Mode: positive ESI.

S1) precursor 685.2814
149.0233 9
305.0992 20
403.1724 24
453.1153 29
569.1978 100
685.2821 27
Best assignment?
Ion formula probably C34H46NaO13+. (p = 0.69). Eluted at 17.3 min.
Annotated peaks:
- 685.2821: precursor
- 569.1978: C28H34NaO11+
- 453.1153: C22H22NaO9+
- 403.1724: C20H28NaO7+
- 305.0992: C14H18NaO6+
- 149.0233: C8H5O3+

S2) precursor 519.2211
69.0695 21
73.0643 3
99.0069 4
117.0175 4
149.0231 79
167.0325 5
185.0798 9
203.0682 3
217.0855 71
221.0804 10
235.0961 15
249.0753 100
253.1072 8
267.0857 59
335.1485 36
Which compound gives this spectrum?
Small ions: 69.0695 C5H9+. Candidate ion formulas, none certain: C21H36N4O9P+ 0.18. Eluted at 17.3 min.

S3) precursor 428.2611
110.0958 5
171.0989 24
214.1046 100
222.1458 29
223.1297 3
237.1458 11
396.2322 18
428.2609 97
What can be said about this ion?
Ion C20H39NNaO7+, likely [M+Na]+ of C20H39NO7; structure open. (p = 0.78). Eluted at 17.3 min.
Annotated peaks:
- 428.2609: precursor
- 237.1458: C12H22NaO3+
- 222.1458: C11H21NNaO2+
- 214.1046: C8H17NNaO4+
- 171.0989: C7H16NaO3+
- 110.0958: C7H12N+

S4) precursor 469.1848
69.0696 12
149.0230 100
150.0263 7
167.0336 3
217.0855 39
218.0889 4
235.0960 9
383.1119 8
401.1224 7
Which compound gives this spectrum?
Ion formula probably C26H29O8+. (p = 0.58). Eluted at 17.3 min.
Annotated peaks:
- 401.1224: C21H21O8+ (loss of C5H8)
- 383.1119: C21H19O7+ (loss of C5H10O)
- 235.0960: C13H15O4+
- 217.0855: C13H13O3+
- 149.0230: C8H5O3+
- 69.0696: C5H9+

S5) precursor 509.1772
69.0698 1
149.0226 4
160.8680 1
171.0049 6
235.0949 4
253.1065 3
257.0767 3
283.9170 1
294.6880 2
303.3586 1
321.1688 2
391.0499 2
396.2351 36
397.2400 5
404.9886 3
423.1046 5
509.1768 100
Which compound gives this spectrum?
Ion formula probably C26H30NaO9+. Eluted at 17.3 min.

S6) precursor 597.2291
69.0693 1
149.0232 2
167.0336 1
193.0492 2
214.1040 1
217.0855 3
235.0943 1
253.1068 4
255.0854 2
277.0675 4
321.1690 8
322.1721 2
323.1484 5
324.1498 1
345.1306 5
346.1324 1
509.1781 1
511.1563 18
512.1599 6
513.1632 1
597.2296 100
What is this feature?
Ion C30H38NaO11+, likely [M+Na]+ of C30H38O11; structure open. Another ion of the same compound would help confirm this. (p = 0.86). Eluted at 17.4 min.
Annotated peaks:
- 597.2296: precursor
- 511.1563: C25H28NaO10+ (loss of C5H10O)
- 345.1306: C17H22NaO6+
- 323.1484: C17H23O6+
- 321.1690: C18H25O5+
- 277.0675: C12H14NaO6+
- 255.0854: C12H15O6+
- 253.1068: C13H17O5+
- 217.0855: C13H13O3+
- 193.0492: C10H9O4+
- 167.0336: C8H7O4+
- 149.0232: C8H5O3+
- 69.0693: C5H9+

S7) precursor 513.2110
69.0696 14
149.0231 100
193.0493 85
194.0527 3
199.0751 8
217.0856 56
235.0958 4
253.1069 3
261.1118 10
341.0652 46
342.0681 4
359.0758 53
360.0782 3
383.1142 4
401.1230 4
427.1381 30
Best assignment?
Ion formula probably C28H33O9+. (p = 0.56). Eluted at 17.4 min.
Annotated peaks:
- 427.1381: C23H23O8+ (loss of C5H10O)
- 359.0758: C18H15O8+
- 341.0652: C18H13O7+
- 261.1118: C15H17O4+
- 217.0856: C13H13O3+
- 199.0751: C13H11O2+
- 193.0493: C10H9O4+
- 149.0231: C8H5O3+
- 69.0696: C5H9+

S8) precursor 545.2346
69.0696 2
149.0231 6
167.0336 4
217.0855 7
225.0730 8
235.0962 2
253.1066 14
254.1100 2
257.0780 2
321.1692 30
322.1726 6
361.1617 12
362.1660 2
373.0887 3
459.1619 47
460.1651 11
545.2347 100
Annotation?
Ion C27H38NaO10+, likely [M+Na]+ of C27H38O10; structure open. (p = 0.88). Eluted at 17.5 min.
Annotated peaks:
- 545.2347: precursor
- 459.1619: C22H28NaO9+ (loss of C5H10O)
- 373.0887: C17H18NaO8+
- 361.1617: C18H26NaO6+
- 321.1692: C18H25O5+
- 253.1066: C13H17O5+
- 225.0730: C9H14NaO5+
- 217.0855: C13H13O3+
- 167.0336: C8H7O4+
- 149.0231: C8H5O3+
- 69.0696: C5H9+

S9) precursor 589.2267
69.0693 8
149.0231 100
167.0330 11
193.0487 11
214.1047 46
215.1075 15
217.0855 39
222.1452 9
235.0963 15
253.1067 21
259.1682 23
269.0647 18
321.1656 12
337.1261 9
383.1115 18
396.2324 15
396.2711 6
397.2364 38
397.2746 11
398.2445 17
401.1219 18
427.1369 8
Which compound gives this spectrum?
Ion C30H37O12+, likely [M+H]+ of C30H36O12; structure open. (p = 0.75). Eluted at 17.5 min.
Annotated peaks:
- 427.1369: C23H23O8+
- 401.1219: C21H21O8+
- 398.2445: C25H34O4+•
- 397.2364: C25H33O4+
- 383.1115: C21H19O7+
- 269.0647: C12H13O7+
- 259.1682: C17H23O2+
- 253.1067: C13H17O5+
- 235.0963: C13H15O4+
- 217.0855: C13H13O3+
- 193.0487: C10H9O4+
- 167.0330: C8H7O4+
- 149.0231: C8H5O3+
- 69.0693: C5H9+

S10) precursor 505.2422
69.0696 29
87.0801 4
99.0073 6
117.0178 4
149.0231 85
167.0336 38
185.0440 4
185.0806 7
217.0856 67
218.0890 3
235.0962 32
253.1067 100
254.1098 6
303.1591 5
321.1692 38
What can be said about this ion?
Ion formula probably C27H37O9+. (p = 0.64). Eluted at 17.5 min.
Annotated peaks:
- 321.1692: C18H25O5+
- 303.1591: C18H23O4+
- 253.1067: C13H17O5+
- 235.0962: C13H15O4+
- 217.0856: C13H13O3+
- 185.0806: C9H13O4+
- 167.0336: C8H7O4+
- 149.0231: C8H5O3+
- 117.0178: C4H5O4+
- 99.0073: C4H3O3+
- 69.0696: C5H9+

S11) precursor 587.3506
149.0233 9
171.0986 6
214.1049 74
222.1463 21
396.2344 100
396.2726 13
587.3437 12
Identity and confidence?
Candidate ion formulas, none certain: C27H52N2NaO10+ 0.10. Eluted at 17.5 min.

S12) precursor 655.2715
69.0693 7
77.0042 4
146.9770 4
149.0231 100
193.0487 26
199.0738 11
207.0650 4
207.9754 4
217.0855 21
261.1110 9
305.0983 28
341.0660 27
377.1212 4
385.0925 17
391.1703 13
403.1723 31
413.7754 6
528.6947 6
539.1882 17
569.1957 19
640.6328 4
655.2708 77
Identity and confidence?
Ion formula probably C33H44NaO12+. (p = 0.65). Eluted at 17.5 min.
Annotated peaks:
- 655.2708: precursor
- 539.1882: C27H32NaO10+
- 403.1723: C20H28NaO7+
- 341.0660: C18H13O7+
- 305.0983: C14H18NaO6+
- 261.1110: C15H17O4+
- 217.0855: C13H13O3+
- 207.0650: C11H11O4+
- 193.0487: C10H9O4+
- 149.0231: C8H5O3+
- 69.0693: C5H9+

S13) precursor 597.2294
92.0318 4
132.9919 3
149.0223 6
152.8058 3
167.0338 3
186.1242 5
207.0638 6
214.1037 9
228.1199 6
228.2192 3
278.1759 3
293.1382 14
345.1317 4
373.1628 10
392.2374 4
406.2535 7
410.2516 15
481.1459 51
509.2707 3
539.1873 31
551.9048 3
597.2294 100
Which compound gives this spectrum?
Ion formula probably C30H38NaO11+. Another ion of the same compound would help confirm this. (p = 0.66). Eluted at 17.6 min.
Annotated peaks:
- 597.2294: precursor
- 539.1873: C27H32NaO10+ (loss of C3H6O)
- 481.1459: C24H26NaO9+
- 373.1628: C21H25O6+
- 345.1317: C19H21O6+
- 293.1382: C16H21O5+
- 207.0638: C11H11O4+
- 167.0338: C8H7O4+
- 149.0223: C8H5O3+

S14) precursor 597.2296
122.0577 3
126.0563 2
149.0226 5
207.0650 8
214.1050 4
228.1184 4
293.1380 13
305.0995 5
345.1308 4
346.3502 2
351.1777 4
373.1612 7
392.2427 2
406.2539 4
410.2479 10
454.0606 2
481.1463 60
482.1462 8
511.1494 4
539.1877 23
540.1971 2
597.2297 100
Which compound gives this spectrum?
Ion formula probably C30H38NaO11+. Another ion of the same compound would help confirm this. (p = 0.65). Eluted at 17.6 min.
Annotated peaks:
- 597.2297: precursor
- 539.1877: C27H32NaO10+ (loss of C3H6O)
- 481.1463: C24H26NaO9+
- 373.1612: C19H26NaO6+
- 351.1777: C17H28NaO6+
- 345.1308: C17H22NaO6+
- 305.0995: C14H18NaO6+
- 293.1380: C16H21O5+
- 207.0650: C11H11O4+
- 149.0226: C8H5O3+

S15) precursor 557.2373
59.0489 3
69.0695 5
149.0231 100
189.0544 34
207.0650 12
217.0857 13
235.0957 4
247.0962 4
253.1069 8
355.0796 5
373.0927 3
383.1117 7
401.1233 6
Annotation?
Ion formula probably C30H37O10+. (p = 0.65). Eluted at 17.6 min.
Annotated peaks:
- 401.1233: C21H21O8+
- 383.1117: C21H19O7+
- 355.0796: C19H15O7+
- 253.1069: C13H17O5+
- 235.0957: C13H15O4+
- 217.0857: C13H13O3+
- 207.0650: C11H11O4+
- 189.0544: C11H9O3+
- 149.0231: C8H5O3+
- 69.0695: C5H9+

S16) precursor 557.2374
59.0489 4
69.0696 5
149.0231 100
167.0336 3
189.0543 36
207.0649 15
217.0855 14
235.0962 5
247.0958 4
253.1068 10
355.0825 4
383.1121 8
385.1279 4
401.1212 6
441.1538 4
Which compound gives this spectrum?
Ion formula probably C30H37O10+. (p = 0.65). Eluted at 17.6 min.
Annotated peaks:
- 401.1212: C21H21O8+
- 383.1121: C21H19O7+
- 253.1068: C13H17O5+
- 235.0962: C13H15O4+
- 217.0855: C13H13O3+
- 207.0649: C11H11O4+
- 189.0543: C11H9O3+
- 149.0231: C8H5O3+
- 69.0696: C5H9+

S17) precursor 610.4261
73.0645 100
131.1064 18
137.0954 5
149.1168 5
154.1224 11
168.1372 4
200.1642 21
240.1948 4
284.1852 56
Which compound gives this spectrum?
Small ions: 154.1224 C9H16NO+, 149.1168 C7H17O3+, 131.1064 C7H15O2+, 73.0645 C4H9O+. Eluted at 17.7 min.

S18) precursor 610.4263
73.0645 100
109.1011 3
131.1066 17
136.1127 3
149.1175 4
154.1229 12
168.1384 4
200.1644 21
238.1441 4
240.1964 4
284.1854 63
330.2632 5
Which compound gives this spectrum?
Small ions: 154.1229 C9H16NO+, 131.1066 C7H15O2+, 73.0645 C4H9O+. Eluted at 17.7 min.

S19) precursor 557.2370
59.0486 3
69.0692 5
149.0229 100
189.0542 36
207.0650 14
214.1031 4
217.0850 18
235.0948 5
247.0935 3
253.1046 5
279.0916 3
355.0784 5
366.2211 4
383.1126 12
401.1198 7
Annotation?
Ion formula probably C30H37O10+. (p = 0.65). Eluted at 17.8 min.
Annotated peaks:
- 383.1126: C21H19O7+
- 217.0850: C13H13O3+
- 207.0650: C11H11O4+
- 189.0542: C11H9O3+
- 149.0229: C8H5O3+
- 69.0692: C5H9+

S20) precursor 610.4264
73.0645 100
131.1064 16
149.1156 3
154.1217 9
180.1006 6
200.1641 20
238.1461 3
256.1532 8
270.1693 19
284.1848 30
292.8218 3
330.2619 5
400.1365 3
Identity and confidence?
Small ions: 131.1064 C7H15O2+, 73.0645 C4H9O+. Eluted at 17.9 min.

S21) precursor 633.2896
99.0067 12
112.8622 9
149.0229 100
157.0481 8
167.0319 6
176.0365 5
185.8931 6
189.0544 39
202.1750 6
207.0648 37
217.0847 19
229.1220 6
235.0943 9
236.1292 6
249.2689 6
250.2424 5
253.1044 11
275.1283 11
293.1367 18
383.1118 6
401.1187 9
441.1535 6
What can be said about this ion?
Ion formula probably C33H45O12+. (p = 0.58). Eluted at 17.9 min.
Annotated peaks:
- 441.1535: C24H25O8+
- 383.1118: C21H19O7+
- 229.1220: C15H17O2+
- 217.0847: C13H13O3+
- 207.0648: C11H11O4+
- 189.0544: C11H9O3+
- 149.0229: C8H5O3+
- 99.0067: C4H3O3+

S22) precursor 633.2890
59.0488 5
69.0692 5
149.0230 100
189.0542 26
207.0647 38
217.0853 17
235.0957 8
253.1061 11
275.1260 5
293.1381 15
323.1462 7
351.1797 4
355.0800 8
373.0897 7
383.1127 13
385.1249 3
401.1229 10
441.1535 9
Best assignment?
Ion formula probably C33H45O12+. (p = 0.58). Eluted at 18.0 min.
Annotated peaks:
- 441.1535: C24H25O8+
- 401.1229: C21H21O8+
- 383.1127: C21H19O7+
- 373.0897: C19H17O8+
- 355.0800: C19H15O7+
- 293.1381: C16H21O5+
- 253.1061: C13H17O5+
- 235.0957: C13H15O4+
- 217.0853: C13H13O3+
- 207.0647: C11H11O4+
- 189.0542: C11H9O3+
- 149.0230: C8H5O3+
- 69.0692: C5H9+
- 59.0488: C3H7O+

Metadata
MS platform: Q Exactive
Study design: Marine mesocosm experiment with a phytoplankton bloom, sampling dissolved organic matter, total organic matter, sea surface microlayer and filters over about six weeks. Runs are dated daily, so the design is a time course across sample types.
Run details: run type: blank
Data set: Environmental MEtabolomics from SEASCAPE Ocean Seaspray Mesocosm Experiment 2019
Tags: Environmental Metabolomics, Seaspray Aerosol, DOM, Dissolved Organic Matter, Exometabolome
